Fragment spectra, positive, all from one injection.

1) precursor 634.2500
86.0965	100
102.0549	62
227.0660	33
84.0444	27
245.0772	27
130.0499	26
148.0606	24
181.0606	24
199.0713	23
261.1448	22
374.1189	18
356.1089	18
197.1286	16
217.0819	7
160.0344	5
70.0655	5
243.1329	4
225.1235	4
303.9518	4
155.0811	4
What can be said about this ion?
Small ions: 148.0606 C5H10NO4+, 130.0499 C5H8NO3+, 102.0549 C4H8NO2+, 86.0965 C5H12N+, 84.0444 C4H6NO+. Often a marker: 86.0965 (leucine or isoleucine immonium), 84.0444 (glutamate or glutamine fragment); isomers are possible. No formula scored well. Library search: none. It comes off at 91 s.

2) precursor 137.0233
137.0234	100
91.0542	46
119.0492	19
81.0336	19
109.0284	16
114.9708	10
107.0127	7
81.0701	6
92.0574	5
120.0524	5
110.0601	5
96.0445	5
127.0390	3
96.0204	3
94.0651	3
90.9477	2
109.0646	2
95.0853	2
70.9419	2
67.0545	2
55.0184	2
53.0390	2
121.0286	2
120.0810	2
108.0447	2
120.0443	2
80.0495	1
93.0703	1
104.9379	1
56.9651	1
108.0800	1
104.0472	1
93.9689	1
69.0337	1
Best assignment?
Ion formula C7H5O3+; adduct and structure open. It comes off at 94 s.

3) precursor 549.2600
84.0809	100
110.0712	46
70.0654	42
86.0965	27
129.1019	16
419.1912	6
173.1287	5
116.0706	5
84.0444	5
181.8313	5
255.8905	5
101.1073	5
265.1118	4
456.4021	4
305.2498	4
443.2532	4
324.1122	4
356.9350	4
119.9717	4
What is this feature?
Small ions: 173.1287 C8H17N2O2+, 116.0706 C5H10NO2+, 110.0712 C5H8N3+, 86.0965 C5H12N+, 84.0809 C5H10N+, 70.0654 C4H8N+. Often a marker: 110.0712 (histidine immonium), 86.0965 (leucine or isoleucine immonium), 84.0809 (lysine or pipecolate immonium); isomers are possible. No formula scored well. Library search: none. It comes off at 96 s.

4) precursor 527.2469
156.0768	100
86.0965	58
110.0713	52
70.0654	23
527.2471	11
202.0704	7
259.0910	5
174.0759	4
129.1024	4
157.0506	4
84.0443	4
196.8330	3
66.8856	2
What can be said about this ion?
Small ions: 156.0768 C6H10N3O2+, 110.0713 C5H8N3+, 86.0965 C5H12N+, 70.0654 C4H8N+. Often a marker: 110.0713 (histidine immonium), 86.0965 (leucine or isoleucine immonium), 70.0654 (proline immonium); isomers are possible. Candidate ion formulas, none certain: C25H36N4NaO7+ 0.09. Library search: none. It comes off at 105 s.

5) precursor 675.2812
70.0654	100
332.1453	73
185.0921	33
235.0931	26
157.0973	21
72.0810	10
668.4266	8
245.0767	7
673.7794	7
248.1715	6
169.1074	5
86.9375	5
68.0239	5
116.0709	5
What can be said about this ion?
Likely formula C27H42N6O14 ([M+H]+, ion C27H43N6O14+). Estimated probability 0.89. It comes off at 106 s.
Candidates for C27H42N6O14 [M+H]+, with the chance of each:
CC(C)C(NC(=O)C(CC(=O)O)NC(=O)C(N)CCC(=O)O)C(=O)N1CCCC1C(=O)NC(CO)C(=O)NC(CCC(=O)O)C(=O)O (in silico), p=0.10
not listed, p=0.90
Peaks:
332.1453 = C13H22N3O7+
248.1715 = C9H22N5O3+
245.0767 = C9H13N2O6+
185.0921 = C8H13N2O3+
157.0973 = C7H13N2O2+
116.0709 = C5H10NO2+
72.0810 = C4H10N+
70.0654 = C4H8N+

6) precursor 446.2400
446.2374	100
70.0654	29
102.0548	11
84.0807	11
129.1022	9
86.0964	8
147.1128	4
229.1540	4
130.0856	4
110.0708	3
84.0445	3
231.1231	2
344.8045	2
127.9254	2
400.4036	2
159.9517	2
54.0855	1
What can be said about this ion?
Small ions: 147.1128 C6H15N2O2+, 129.1022 C6H13N2O+, 110.0708 C5H8N3+, 102.0548 C4H8NO2+, 86.0964 C5H12N+, 84.0807 C5H10N+, 84.0445 C4H6NO+, 70.0654 C4H8N+. Often a marker: 86.0964 (leucine or isoleucine immonium), 84.0807 (lysine or pipecolate immonium), 70.0654 (proline immonium); isomers are possible. Candidate ion formulas, none certain: C22H32N5O5+ 0.25. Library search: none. It comes off at 107 s.

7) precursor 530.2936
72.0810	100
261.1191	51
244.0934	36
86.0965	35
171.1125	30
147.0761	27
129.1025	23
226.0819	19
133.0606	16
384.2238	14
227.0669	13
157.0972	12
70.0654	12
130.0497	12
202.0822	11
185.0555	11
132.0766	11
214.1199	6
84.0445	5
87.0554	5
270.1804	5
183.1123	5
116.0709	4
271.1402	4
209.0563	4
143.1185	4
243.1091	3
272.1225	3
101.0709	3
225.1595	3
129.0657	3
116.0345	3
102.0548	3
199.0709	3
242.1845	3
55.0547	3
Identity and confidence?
Tentatively CCC(C)C(N)C(=O)NCC(=O)NC(C(=O)NC(CC(N)=O)C(=O)NC(CCC(N)=O)C(=O)O)C(C)C or a related isomer (C22H39N7O8, [M+H]+). Class: Polypeptides. Estimated probability 0.51. It comes off at 108 s.
Candidates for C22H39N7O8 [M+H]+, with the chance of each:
CCC(C)C(N)C(=O)NCC(=O)NC(C(=O)NC(CC(N)=O)C(=O)NC(CCC(N)=O)C(=O)O)C(C)C, p=0.31
not listed, p=0.69
Peaks:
384.2238 = C17H30N5O5+
270.1804 = C13H24N3O3+
261.1191 = C9H17N4O5+
226.0819 = C9H12N3O4+
202.0822 = C7H12N3O4+
185.0555 = C7H9N2O4+
183.1123 = C9H15N2O2+
171.1125 = C8H15N2O2+
157.0972 = C7H13N2O2+
147.0761 = C5H11N2O3+
133.0606 = C4H9N2O3+
132.0766 = C4H10N3O2+
130.0497 = C5H8NO3+
129.1025 = C6H13N2O+
116.0709 = C5H10NO2+
87.0554 = C3H7N2O+
86.0965 = C5H12N+
84.0445 = C4H6NO+
72.0810 = C4H10N+
70.0654 = C4H8N+

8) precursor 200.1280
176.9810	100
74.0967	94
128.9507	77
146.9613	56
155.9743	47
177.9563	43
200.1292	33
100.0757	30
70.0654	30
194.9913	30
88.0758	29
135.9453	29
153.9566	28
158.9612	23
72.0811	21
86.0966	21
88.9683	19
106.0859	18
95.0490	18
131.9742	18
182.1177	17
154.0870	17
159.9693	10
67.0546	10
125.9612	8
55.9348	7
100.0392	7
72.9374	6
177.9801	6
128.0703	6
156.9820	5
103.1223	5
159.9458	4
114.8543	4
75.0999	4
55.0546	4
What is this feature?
Tentative composition C10H18NO3+. This spectrum alone may not be enough to confirm it. Some main peaks are unassigned, so the spectrum may be mixed. It comes off at 113 s.

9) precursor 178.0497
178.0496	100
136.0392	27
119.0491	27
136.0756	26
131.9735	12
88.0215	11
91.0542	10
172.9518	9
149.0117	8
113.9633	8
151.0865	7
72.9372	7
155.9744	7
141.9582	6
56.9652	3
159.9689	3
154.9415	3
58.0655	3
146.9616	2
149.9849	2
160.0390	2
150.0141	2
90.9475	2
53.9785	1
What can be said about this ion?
Ion formula C9H8NO3+; adduct and structure open. It comes off at 113 s.

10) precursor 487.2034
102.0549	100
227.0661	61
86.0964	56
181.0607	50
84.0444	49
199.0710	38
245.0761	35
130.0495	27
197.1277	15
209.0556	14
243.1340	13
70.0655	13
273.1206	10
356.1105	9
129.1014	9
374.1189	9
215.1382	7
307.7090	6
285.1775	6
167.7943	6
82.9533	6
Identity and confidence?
Tentative composition C20H31N4O10+. Another ion of the same compound would help confirm this. Estimated probability 0.61. It comes off at 117 s.
Peaks:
374.1189 = C14H20N3O9+
285.1775 = C9H25N4O6+
273.1206 = C12H19NO6+•
245.0761 = C9H13N2O6+
243.1340 = C11H19N2O4+
227.0661 = C9H11N2O5+
215.1382 = C10H19N2O3+
209.0556 = C9H9N2O4+
199.0710 = C8H11N2O4+
197.1277 = C10H17N2O2+
181.0607 = C8H9N2O3+
130.0495 = C5H8NO3+
129.1014 = C6H13N2O+
102.0549 = C4H8NO2+
86.0964 = C5H12N+
84.0444 = C4H6NO+
70.0655 = C4H8N+

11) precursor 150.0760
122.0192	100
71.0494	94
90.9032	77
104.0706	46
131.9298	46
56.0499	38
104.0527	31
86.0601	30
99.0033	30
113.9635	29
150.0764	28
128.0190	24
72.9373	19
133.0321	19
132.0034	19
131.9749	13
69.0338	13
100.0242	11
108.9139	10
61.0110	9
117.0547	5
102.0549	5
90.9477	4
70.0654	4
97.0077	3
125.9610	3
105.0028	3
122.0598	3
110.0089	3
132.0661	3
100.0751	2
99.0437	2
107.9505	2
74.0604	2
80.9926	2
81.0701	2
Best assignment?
Likely formula C5H11NO4 ([M+H]+, ion C5H12NO4+). It comes off at 118 s.

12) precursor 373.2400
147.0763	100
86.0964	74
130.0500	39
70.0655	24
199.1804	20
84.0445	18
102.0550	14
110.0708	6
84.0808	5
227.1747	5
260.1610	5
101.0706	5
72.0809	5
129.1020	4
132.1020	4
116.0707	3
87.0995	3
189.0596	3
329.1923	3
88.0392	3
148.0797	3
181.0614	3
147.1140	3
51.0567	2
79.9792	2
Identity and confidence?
Small ions: 147.0763 C5H11N2O3+, 130.0500 C5H8NO3+, 110.0708 C5H8N3+, 102.0550 C4H8NO2+, 86.0964 C5H12N+, 84.0808 C5H10N+, 84.0445 C4H6NO+, 70.0655 C4H8N+. Often a marker: 86.0964 (leucine or isoleucine immonium), 84.0445 (glutamate or glutamine fragment), 70.0655 (proline immonium); isomers are possible. No formula scored well. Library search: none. It comes off at 119 s.

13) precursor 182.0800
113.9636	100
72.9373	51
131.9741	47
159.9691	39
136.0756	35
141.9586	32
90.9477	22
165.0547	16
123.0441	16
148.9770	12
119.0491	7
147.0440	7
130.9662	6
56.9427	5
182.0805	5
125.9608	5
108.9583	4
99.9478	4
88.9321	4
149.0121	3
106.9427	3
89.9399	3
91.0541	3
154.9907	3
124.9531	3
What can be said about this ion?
Precursor loses NH3 to 165.0547, CH2O2 to 136.0756. Small ions: 136.0756 C8H10NO+, 123.0441 C7H7O2+. Often a marker: 136.0756 (tyrosine immonium); isomers are possible. No formula scored well. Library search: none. It comes off at 123 s.

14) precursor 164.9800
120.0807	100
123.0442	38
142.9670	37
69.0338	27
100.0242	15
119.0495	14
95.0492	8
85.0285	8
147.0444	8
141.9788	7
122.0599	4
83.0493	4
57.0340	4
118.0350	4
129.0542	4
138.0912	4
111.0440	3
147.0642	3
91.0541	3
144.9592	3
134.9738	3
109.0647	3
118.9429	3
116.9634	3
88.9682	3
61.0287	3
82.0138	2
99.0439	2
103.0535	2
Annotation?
No formula scored well. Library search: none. It comes off at 132 s.

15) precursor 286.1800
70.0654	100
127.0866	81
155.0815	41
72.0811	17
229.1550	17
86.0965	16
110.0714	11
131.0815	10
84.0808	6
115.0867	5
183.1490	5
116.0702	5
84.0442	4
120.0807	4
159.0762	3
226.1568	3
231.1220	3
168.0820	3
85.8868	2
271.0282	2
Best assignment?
Small ions: 110.0714 C5H8N3+, 86.0965 C5H12N+, 84.0808 C5H10N+, 72.0811 C4H10N+, 70.0654 C4H8N+. Often a marker: 86.0965 (leucine or isoleucine immonium), 70.0654 (proline immonium); isomers are possible. No formula scored well. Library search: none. It comes off at 147 s.

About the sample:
Source: Escherichia coli
Instrument: Q Exactive
Preparation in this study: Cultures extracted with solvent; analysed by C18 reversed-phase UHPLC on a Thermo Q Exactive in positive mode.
Study design: Untargeted metabolomics of cheese-associated microbial cultures, including bacterial and fungal isolates grown alone and in co-culture with E. coli strains. The design includes monocultures and pairwise co-cultures plus solvent, wash and standard runs.
This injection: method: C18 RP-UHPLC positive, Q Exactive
Data set: cheese cultures - Jan 2018
Repository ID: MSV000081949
